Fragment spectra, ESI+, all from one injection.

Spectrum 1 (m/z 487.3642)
116.0703 34 C5H10NO2+
126.0218 100
135.1164 18 C10H15+
158.0928 56 C6H12N3O2+
161.1320 16 C12H17+
175.1193 55 C6H15N4O2+
323.2746 38 C24H35+
324.2772 18
341.2864 34
342.2867 18
466.2973 53
467.3028 27
485.3483 68
487.3644 97 precursor
Best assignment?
Ion C28H47N4O3+, likely [M+H]+ of C28H46N4O3; structure open. A better scan would help confirm this. RT = 367 s

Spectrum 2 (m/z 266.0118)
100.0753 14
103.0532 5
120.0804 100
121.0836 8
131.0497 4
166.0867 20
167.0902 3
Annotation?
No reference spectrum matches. No formula scored well. RT = 97 s

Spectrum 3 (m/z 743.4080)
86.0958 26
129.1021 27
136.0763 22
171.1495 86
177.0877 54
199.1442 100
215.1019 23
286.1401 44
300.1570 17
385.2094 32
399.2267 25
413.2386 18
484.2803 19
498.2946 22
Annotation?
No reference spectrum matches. No formula scored well. Low-mass fragments fit 171.1495 C9H19N2O+, 136.0763 C8H10NO+, 86.0958 C5H12N+. RT = 261 s

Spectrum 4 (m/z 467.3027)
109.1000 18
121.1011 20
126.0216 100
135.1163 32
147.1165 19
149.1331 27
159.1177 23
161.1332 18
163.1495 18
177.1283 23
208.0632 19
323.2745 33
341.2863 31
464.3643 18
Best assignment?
[M+H-H2O]+ of C26H45NO5S; a weak lead is Taurolithocholic acid, CC(CCC(=O)NCCS(=O)(=O)O)C1CCC2C3CCC4CC(O)CCC4(C)C3CCC12C or something close to it. The selected precursor is its M+1 isotope peak. RT = 369 s

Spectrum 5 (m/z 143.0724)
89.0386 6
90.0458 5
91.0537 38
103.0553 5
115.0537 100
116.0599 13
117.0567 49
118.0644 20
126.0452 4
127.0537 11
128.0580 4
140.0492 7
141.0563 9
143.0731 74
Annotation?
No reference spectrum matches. No formula scored well. Low-mass fragments fit 127.0537 C10H7+, 115.0537 C9H7+, 89.0386 C7H5+. RT = 184 s

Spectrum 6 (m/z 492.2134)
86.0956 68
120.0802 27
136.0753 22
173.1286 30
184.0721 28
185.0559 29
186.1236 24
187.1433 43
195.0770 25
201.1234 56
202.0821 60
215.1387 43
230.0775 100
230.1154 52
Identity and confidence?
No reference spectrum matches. Formula candidates: C27H30N3O6+ 0.24. Low-mass fragments fit 120.0802 C8H10N+, 86.0956 C5H12N+. RT = 215 s

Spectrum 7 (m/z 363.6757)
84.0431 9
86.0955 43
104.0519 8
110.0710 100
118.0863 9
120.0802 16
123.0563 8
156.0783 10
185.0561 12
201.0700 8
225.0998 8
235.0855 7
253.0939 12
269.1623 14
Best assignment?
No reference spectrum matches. No formula scored well. Low-mass fragments fit 120.0802 C8H10N+, 118.0863 C5H12NO2+, 110.0710 C5H8N3+. RT = 208 s

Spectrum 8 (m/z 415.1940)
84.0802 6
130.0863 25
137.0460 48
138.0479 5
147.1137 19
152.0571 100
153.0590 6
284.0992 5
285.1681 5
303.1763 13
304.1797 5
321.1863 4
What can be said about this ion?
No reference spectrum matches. No formula scored well. Low-mass fragments fit 130.0863 C6H12NO2+, 84.0802 C5H10N+. RT = 65 s

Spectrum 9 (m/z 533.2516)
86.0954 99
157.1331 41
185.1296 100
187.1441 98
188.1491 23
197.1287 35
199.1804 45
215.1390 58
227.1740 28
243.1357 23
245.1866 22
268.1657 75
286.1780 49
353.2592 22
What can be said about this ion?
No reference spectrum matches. No formula scored well. RT = 249 s

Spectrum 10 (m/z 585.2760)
86.0957 52 C5H12N+
104.0526 34 C4H10NS+
118.0863 35 C5H12NO2+
120.0809 73 C8H10N+
172.1158 41 C9H18NS+
187.1098 48 C11H13N3+•
199.1811 40 C11H23N2O+
200.1408 39
203.1016 31 C8H15N2O4+
217.1378 100 C10H21N2OS+
227.1758 33 C12H23N2O2+
233.1142 49 C9H17N2O5+
341.2188 45 C16H29N4O4+
350.1385 35
What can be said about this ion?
Likely CSCCC(NC=O)C(=O)NC(CC(C)C)C(=O)NC(Cc1ccccc1)C(=O)NC(Cc1ccccc1)C(=O)O or a close isomer (C30H40N4O6S, [M+H]+). RT = 268 s.
Ranked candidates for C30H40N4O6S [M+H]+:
0.70 CSCCC(NC=O)C(=O)NC(CC(C)C)C(=O)NC(Cc1ccccc1)C(=O)NC(Cc1ccccc1)C(=O)O
0.30 not listed

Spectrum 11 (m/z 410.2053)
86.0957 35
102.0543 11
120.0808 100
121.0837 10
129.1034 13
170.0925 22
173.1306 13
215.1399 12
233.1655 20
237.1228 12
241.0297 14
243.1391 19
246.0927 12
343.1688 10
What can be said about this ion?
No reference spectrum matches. No formula scored well. Low-mass fragments fit 120.0808 C8H10N+, 102.0543 C4H8NO2+, 86.0957 C5H12N+. RT = 253 s

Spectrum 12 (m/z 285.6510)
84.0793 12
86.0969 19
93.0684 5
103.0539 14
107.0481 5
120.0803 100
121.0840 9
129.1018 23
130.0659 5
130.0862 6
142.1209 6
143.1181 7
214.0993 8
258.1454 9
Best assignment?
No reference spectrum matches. No formula scored well. RT = 215 s

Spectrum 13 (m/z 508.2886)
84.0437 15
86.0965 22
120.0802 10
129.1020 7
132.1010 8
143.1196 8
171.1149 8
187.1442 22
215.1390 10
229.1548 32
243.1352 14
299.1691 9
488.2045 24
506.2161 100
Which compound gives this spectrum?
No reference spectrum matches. No formula scored well. Low-mass fragments fit 120.0802 C8H10N+, 86.0965 C5H12N+, 84.0437 C4H6NO+. RT = 269 s

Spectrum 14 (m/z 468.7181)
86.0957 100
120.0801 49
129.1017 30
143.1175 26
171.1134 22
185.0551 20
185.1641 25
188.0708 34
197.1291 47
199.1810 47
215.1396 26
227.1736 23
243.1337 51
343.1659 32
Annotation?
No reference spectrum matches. No formula scored well. Low-mass fragments fit 120.0801 C8H10N+, 86.0957 C5H12N+. RT = 250 s

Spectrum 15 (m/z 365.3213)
105.0697 31 C8H9+
107.0850 29 C8H11+
133.1014 27 C10H13+
145.1024 34
147.1176 32 C11H15+
159.1162 43 C12H15+
173.1328 37 C13H17+
201.1668 25
213.1656 25
215.1789 31 C16H23+
255.2108 27 C19H27+
281.2279 41
363.2156 27
365.3224 100 precursor
Best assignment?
Best ion formula, uncertain: C27H41+. RT = 372 s

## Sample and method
Sample origin: Kyphosus hawaiiensis
MS platform: maXis
Preparation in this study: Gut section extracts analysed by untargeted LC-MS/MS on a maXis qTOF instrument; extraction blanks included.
This injection: treatment: mixed Sargassum and Gracilaria diet; setting: farmed; material: gut (foregut or midgut)
Project: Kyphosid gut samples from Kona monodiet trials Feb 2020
Tags: fish, seaweed, digestion, metabolomics
